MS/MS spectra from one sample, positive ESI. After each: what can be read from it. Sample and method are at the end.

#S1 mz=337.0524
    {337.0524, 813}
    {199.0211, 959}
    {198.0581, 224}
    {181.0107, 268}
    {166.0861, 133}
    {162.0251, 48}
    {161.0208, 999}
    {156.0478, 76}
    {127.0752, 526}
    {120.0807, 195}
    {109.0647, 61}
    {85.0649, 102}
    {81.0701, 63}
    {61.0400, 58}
Neutral losses: C6H8O6 to 161.0208. Fragments with one fitting formula: 127.0752 C7H11O2+, 120.0807 C8H10N+, 109.0647 C7H9O+, 85.0649 C5H9O+, 81.0701 C6H9+. Possible markers: 120.0807 (phenylalanine immonium). Elutes at 69 s.

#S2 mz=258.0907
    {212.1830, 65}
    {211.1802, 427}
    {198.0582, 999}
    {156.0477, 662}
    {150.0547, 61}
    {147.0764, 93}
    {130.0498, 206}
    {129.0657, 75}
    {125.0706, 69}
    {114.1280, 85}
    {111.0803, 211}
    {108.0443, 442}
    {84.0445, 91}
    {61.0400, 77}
Candidate ion formulas, none certain: C10H16N3O3S+, score 0.50. Fragments with one fitting formula: 147.0764 C5H11N2O3+, 130.0498 C5H8NO3+, 129.0657 C5H9N2O2+, 114.1280 C7H16N+, 111.0803 C7H11O+, 108.0443 C6H6NO+, 84.0445 C4H6NO+. Elutes at 69 s.

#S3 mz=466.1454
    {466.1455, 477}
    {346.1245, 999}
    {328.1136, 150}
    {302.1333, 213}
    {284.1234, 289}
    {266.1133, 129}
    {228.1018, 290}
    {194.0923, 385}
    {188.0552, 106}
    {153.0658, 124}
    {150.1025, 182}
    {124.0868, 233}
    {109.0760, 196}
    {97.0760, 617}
Candidate ion formulas, none certain: C20H24N3O10+, score 0.80. The first would be C20H23N3O10 as [M+H]+. If C20H24N3O10+: fragments: 346.1245 C13H20N3O8+, 328.1136 C13H18N3O7+, 302.1333 C12H20N3O6+, 284.1234 C12H18N3O5+, 266.1133 C12H16N3O4+, 228.1018 C14H14NO2+, 194.0923 C9H12N3O2+, 188.0552 C7H10NO5+, 153.0658 C7H9N2O2+, 150.1025 C8H12N3+, 124.0868 C6H10N3+, 109.0760 C6H9N2+, 97.0760 C5H9N2+. Elutes at 71 s.

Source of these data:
Species: Homo sapiens
Mass spectrometer: Q Exactive
Study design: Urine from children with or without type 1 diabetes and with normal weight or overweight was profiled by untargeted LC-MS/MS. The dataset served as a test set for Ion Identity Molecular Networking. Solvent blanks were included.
Sample: method: C18 RP-UHPLC, positive mode, Q Exactive; clinical group: type 1 diabetes, overweight; material: urine
Study: IIN - Seed Urine Data
